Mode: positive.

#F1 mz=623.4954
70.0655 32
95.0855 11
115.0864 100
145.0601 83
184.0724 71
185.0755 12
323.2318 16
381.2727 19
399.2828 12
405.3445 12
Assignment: Fragments with one fitting formula: 145.0601 C5H9N2O3+, 115.0864 C5H11N2O+, 95.0855 C7H11+, 70.0655 C4H8N+. Commonly read as 70.0655 (proline immonium), though other structures fit. Observed at 26.0 min.

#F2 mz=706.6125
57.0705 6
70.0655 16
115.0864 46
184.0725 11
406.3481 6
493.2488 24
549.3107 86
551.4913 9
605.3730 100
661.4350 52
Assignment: Tentative composition C43H81N2O5+. The selected precursor is its M+1 isotope peak. Observed at 26.0 min.

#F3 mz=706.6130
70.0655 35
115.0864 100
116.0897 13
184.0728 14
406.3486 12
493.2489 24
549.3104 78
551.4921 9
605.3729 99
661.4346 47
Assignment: Tentative composition C43H81N2O5+. The selected precursor is its M+1 isotope peak. Observed at 26.5 min.

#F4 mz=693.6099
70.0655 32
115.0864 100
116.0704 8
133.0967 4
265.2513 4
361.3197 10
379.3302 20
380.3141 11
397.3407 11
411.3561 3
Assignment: C42H81N2O5+; most likely C42H80N2O5 as [M+H]+. No structure assigned. Class: Carboxylic acids and derivatives. Observed at 27.0 min.
Chance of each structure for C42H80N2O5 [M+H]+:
  CCCCCCCCCCCCCCCC(CC(=O)NC(CCCN)C(=O)O)OC(=O)CCCCCCCCCC1CC1CCCCCC: 0.24
  CCCCCCCCCC=CCCCCCCCC(=O)OC(CCCCCCCCC)CCCCCCCC(=O)NC(CCCN)C(=O)O: 0.03
  CCCCCCCCC=CCCCCCCCCC(=O)OC(CCCCCCCCCCCCCCC)CC(=O)NC(CCCN)C(=O)O (in silico): 0.03
  something else: 0.70
Peak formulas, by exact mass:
  70.0655 = C4H8N+
  115.0864 = C5H11N2O+
  116.0704 = C5H10NO2+
  133.0967 = C5H13N2O2+
  361.3197 = C23H41N2O+
  379.3302 = C23H43N2O2+
  380.3141 = C23H42NO3+
  397.3407 = C23H45N2O3+

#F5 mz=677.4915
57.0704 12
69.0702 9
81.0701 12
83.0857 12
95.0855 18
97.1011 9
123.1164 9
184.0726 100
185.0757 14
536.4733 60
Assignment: Tentative composition C36H71NO8P+. The selected precursor is its M+1 isotope peak. Observed at 26.7 min.

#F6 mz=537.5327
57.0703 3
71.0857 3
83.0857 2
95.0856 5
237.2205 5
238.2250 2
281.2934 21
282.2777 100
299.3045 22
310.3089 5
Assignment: [M+H]+ of C34H68N2O2; probably N-[2-(hexadecanoylamino)ethyl]hexadecanamide, CCCCCCCCCCCCCCCC(=O)NCCNC(=O)CCCCCCCCCCCCCCC or a near isomer. Class: Fatty Acyls. Observed at 26.4 min.
Chance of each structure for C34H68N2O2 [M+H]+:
  N-[2-(hexadecanoylamino)ethyl]hexadecanamide, CCCCCCCCCCCCCCCC(=O)NCCNC(=O)CCCCCCCCCCCCCCC: 0.71
  2-hexyl-N-[2-(2-hexyldecanoylamino)ethyl]decanamide, CCCCCCCCC(CCCCCC)C(=O)NCCNC(=O)C(CCCCCC)CCCCCCCC: 0.04
  something else: 0.25
Peak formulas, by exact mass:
  95.0856 = C7H11+
  237.2205 = C16H29O+
  282.2777 = C18H36NO+
  299.3045 = C18H39N2O+
  310.3089 = C20H40NO+

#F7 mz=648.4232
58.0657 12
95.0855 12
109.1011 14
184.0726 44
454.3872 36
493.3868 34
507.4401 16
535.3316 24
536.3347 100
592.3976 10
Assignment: C33H63NO9P+; most likely C33H62NO9P as [M+H]+. No structure assigned. Observed at 26.8 min.
Chance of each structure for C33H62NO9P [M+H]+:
  CCCCCCCCC=CCCCCCCCC(=O)OCC(COP(=O)(O)OCCNC)OC(=O)CCCCCCCC=O (in silico): 0.18
  something else: 0.82
Peak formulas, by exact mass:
  58.0657 = C3H8N+
  95.0855 = C7H11+
  109.1011 = C8H13+
  184.0726 = C5H15NO4P+
  454.3872 = C27H52NO4+
  493.3868 = C30H53O5+
  507.4401 = C32H59O4+
  536.3347 = C26H51NO8P+
  592.3976 = C30H59NO8P+

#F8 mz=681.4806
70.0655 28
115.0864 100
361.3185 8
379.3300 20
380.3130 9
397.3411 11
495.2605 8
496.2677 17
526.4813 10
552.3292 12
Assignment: Fragments with one fitting formula: 115.0864 C5H11N2O+, 70.0655 C4H8N+. Commonly read as 70.0655 (proline immonium), though other structures fit. Observed at 26.0 min.

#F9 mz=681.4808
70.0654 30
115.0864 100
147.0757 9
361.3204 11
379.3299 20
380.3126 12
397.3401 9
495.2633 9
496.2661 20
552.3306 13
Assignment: Fragments with one fitting formula: 147.0757 C5H11N2O3+, 115.0864 C5H11N2O+, 70.0654 C4H8N+. Commonly read as 70.0654 (proline immonium), though other structures fit. Observed at 26.6 min.

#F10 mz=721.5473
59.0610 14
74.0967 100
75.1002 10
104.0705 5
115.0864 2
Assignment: Ranked ion formulas (unconfirmed): C45H73N2O5+ 0.12. Fragments with one fitting formula: 104.0705 C4H10NO2+, 74.0967 C4H12N+, 59.0610 C2H7N2+. Observed at 26.3 min.

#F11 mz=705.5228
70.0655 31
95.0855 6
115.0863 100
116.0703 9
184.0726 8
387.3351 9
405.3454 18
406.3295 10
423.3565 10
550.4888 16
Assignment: The ion is C38H75NO8P+. The selected precursor is its M+1 isotope peak. Observed at 26.9 min.

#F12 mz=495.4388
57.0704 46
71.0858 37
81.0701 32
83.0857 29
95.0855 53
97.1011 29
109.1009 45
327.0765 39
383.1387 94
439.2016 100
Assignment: The ion is C31H59O4+. May be an in-source fragment. Observed at 26.6 min.
Peak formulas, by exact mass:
  57.0704 = C4H9+
  71.0858 = C5H11+
  81.0701 = C6H9+
  83.0857 = C6H11+
  95.0855 = C7H11+
  97.1011 = C7H13+
  109.1009 = C8H13+

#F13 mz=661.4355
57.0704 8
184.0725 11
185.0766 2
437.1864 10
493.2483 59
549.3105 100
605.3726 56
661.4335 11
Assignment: Ranked ion formulas (unconfirmed): C42H62O4P+ 0.41. Fragments with one fitting formula: 57.0704 C4H9+. Observed at 26.5 min.

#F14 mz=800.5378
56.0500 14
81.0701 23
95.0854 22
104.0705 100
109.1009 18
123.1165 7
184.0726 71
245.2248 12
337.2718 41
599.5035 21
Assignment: Tentative composition C41H80NNaO10P+. This ion alone may not settle the call. Observed at 26.6 min.
Peak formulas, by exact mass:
  56.0500 = C3H6N+
  81.0701 = C6H9+
  95.0854 = C7H11+
  104.0705 = C4H10NO2+
  109.1009 = C8H13+
  123.1165 = C9H15+
  337.2718 = C19H38NaO3+
  599.5035 = C39H67O4+

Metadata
Organism: Limimaricola aestuariicola
Mass spectrometer: Q Exactive Plus
Preparation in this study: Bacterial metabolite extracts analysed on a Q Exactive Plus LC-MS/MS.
Setting: Wadden Sea isolate
Material: bacterial metabolite extract
Study: microbeMASST submission MPI Bremen
Tags: Bacteria, Metabolite extract
Repository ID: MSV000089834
